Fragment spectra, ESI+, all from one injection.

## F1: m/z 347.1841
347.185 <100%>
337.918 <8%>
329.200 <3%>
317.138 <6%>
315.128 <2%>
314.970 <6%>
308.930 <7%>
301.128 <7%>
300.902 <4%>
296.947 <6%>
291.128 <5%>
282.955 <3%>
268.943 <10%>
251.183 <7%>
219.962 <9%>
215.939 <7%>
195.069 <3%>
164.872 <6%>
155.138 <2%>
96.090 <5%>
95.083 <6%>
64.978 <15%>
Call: Ion formula probably C18H28NaO5+. Another ion of the same compound would help confirm this. Retention 14.7 min.

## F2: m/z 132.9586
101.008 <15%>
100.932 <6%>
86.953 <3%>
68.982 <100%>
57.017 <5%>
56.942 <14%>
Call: Reads as inorganic or metal-containing ion. Estimated probability 0.80. Retention 14.7 min.

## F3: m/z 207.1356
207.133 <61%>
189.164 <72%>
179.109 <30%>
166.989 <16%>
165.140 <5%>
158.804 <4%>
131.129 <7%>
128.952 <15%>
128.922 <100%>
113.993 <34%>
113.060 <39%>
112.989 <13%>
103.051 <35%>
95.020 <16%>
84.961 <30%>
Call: Unknown. Retention 14.7 min.

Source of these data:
Mass spectrometer: 6545 Q-TOF LC/MS
This injection: run type: blank
Study: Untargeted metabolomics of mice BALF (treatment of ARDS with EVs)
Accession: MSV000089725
